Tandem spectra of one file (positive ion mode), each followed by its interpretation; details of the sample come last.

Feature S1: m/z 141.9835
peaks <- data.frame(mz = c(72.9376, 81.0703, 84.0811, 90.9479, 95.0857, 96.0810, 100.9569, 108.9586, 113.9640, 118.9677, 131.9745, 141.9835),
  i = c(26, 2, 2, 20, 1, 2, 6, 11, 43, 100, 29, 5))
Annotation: Reads as inorganic or metal-containing ion. Eluted at 10.8 min.

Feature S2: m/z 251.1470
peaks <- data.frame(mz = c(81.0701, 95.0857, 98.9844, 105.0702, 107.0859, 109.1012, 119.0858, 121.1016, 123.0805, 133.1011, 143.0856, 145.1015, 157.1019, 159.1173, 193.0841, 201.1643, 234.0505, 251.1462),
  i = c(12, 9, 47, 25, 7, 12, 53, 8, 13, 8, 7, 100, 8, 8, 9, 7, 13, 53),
  annotation = c("C6H9+", "C7H11+", NA, "C8H9+", "C8H11+", "C8H13+", "C9H11+", "C9H13+", "C8H11O+", "C10H13+", "C11H11+", "C11H13+", "C12H13+ loss of C3H10OS", "C12H15+ loss of C3H8OS", NA, "C15H21+ loss of H2OS", NA, "precursor"))
Annotation: Tentative composition C15H23OS+. Eluted at 11.0 min.

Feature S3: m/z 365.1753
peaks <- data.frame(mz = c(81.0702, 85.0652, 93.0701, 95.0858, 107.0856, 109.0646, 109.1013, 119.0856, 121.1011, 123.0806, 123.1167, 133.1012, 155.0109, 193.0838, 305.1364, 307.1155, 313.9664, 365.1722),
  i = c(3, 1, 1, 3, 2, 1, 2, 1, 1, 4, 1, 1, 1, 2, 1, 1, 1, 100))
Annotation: By mass alone: 133.1012 C10H13+, 123.1167 C9H15+, 121.1011 C9H13+, 119.0856 C9H11+, 109.1013 C8H13+, 107.0856 C8H11+, 95.0858 C7H11+, 93.0701 C7H9+, 85.0652 C5H9O+, 81.0702 C6H9+. No confident formula. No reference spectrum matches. Eluted at 11.0 min.

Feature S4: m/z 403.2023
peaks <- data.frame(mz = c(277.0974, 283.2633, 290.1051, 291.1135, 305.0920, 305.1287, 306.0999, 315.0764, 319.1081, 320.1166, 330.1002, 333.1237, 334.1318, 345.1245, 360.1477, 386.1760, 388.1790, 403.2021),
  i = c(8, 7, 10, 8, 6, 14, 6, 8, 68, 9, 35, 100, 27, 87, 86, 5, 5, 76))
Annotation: Probably not a sample metabolite as such: iron adduct ion, FeC18H37NO5+. Eluted at 10.7 min.

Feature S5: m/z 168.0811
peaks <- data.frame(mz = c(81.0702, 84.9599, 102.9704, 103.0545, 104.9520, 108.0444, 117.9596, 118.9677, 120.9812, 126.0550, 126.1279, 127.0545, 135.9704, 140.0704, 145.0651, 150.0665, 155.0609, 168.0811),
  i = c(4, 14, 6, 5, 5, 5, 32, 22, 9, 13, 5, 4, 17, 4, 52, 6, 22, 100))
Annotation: By mass alone: 127.0545 C10H7+. No confident formula. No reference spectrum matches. Eluted at 11.1 min.

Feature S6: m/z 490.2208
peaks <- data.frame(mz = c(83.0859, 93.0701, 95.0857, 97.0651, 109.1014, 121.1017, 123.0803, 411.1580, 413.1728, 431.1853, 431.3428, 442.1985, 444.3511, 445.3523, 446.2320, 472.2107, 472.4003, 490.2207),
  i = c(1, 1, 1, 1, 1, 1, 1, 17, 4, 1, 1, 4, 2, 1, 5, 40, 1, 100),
  annotation = c(NA, NA, NA, NA, NA, NA, NA, NA, "C25H26NaO4+ loss of C2H7NO2", NA, NA, "C26H29NNaO4+ loss of CH4O2", NA, NA, "C26H33NNaO4+ loss of CO2", "C27H31NNaO5+ loss of H2O", NA, "precursor"))
Annotation: Tentative composition C27H33NNaO6+. Eluted at 10.9 min.
Possible structures for C27H33NO6 [M+Na]+ (probability): Penigequinolone A, COc1ccc(C2(O)c3c(ccc(C=CC4(C)CCC(C)(C)CO4)c3O)NC(=O)C2OC)cc1, p=0.09; Pesimquinolone A, COc1ccc(C2(O)c3c(ccc(C4C=C(C)CCC4C(C)(C)O)c3O)NC(=O)C2OC)cc1, p=0.03; something else, p=0.88

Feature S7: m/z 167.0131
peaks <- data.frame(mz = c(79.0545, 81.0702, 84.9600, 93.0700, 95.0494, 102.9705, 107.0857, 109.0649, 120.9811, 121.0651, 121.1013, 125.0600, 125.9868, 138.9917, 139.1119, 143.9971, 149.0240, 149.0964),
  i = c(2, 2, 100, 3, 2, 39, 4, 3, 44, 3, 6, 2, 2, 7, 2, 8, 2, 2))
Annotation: Reads as inorganic or metal-containing ion. Eluted at 11.0 min.

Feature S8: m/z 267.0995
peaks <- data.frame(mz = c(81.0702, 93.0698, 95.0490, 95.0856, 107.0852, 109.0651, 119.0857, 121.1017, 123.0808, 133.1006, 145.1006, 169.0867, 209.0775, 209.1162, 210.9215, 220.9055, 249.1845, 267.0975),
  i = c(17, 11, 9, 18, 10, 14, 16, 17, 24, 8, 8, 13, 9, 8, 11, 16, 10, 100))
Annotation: By mass alone: 145.1006 C11H13+, 133.1006 C10H13+, 121.1017 C9H13+, 119.0857 C9H11+, 107.0852 C8H11+, 95.0856 C7H11+, 93.0698 C7H9+, 81.0702 C6H9+. Candidate ion formulas, none certain: C10H20O6P+ 0.24. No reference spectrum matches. Eluted at 10.8 min.

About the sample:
Sample origin: Solanum lycopersicum
Acquired on: Q Exactive
Preparation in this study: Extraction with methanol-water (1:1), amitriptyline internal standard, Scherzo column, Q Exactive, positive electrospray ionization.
Material: Surface
Method: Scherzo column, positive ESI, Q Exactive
Extract: moist swab (50% ethanol)
Title: Tomato Endophyte Positive Mode
Tags: Tomato, Endophyte
